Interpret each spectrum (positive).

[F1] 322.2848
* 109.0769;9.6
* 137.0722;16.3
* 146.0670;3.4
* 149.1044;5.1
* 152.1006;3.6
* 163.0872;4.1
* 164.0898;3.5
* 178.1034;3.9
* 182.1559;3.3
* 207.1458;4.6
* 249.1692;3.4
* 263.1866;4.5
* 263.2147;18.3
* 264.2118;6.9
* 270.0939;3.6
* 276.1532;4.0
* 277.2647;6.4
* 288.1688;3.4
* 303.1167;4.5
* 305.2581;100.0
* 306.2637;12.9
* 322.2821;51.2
C19H36N3O+; most likely C19H35N3O as [M+H]+. No structure assigned. A better scan would help confirm this. Retention 3.3 min.
Peak formulas, by exact mass: 109.0769 = C6H9N2+; 163.0872 = C9H11N2O+; 277.2647 = C18H33N2+ (CH3NO lost); 305.2581 = C19H33N2O+ (NH3 lost); 322.2821 = C19H36N3O+ precursor

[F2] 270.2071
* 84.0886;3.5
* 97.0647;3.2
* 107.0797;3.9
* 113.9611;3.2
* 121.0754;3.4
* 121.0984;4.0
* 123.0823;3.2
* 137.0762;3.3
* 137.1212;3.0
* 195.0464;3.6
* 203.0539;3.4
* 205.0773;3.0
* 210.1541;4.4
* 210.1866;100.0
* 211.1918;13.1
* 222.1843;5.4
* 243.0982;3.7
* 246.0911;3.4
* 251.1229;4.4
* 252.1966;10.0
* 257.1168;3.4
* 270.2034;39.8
Ion formula C15H28NO3+; adduct and structure open. Retention 3.2 min.

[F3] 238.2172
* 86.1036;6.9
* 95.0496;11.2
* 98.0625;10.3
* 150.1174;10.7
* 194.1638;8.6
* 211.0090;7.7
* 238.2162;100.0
Tentative composition C15H28NO+. A better scan would help confirm this. Retention 4.3 min.

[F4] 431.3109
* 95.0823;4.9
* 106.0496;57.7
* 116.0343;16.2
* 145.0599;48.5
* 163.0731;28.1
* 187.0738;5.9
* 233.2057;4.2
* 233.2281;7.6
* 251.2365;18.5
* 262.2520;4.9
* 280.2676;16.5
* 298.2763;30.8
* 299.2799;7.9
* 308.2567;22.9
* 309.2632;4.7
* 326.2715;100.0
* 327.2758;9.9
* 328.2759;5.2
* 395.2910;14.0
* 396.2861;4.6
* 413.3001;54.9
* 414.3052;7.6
C22H43N2O6+; most likely C22H42N2O6 as [M+H]+. No structure assigned. Retention 4.8 min.
Possible structures for C22H42N2O6 [M+H]+ (probability): N-3-hydroxy-13-methyl-hexadecanoyl glycyl-serine, CC(C)CCCCCCCCCCCC(O)CC(=O)NCC(=O)NC(CO)C(=O)O, p=46%; CCCCCCCCCCCCCCC(O)CC(=O)NCC(=O)NC(CO)C(=O)O (in silico), p=4%; something else, p=50%
Peak formulas, by exact mass: 106.0496 = C3H8NO3+; 116.0343 = C4H6NO3+; 145.0599 = C5H9N2O3+; 187.0738 = C12H11O2+; 251.2365 = C17H31O+; 262.2520 = C18H32N+; 308.2567 = C19H34NO2+; 395.2910 = C22H39N2O4+ (2 H2O lost); 413.3001 = C22H41N2O5+ (H2O lost)

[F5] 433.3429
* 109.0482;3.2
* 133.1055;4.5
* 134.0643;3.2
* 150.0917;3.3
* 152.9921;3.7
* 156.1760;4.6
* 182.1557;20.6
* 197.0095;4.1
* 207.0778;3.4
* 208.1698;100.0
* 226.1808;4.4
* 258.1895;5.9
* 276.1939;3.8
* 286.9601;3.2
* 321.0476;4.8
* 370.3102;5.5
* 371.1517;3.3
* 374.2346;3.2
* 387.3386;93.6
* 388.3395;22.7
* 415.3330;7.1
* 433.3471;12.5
Tentative composition C26H45N2O3+. Retention 4.9 min.
Peak formulas, by exact mass: 208.1698 = C13H22NO+; 226.1808 = C13H24NO2+; 370.3102 = C25H40NO+ (CH5NO2 lost); 387.3386 = C25H43N2O+ (CH2O2 lost); 415.3330 = C26H43N2O2+ (H2O lost)

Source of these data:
Source given for the study: Homo sapiens
Instrument: maXis
Material: culture supernatant
Extract: SPE, 100% methanol elution
Setting: anaerobic
Medium: reinforced clostridial medium
Method: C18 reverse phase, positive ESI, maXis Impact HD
Strain: Prevotella histicola F0411
Project: HMP cultures full set
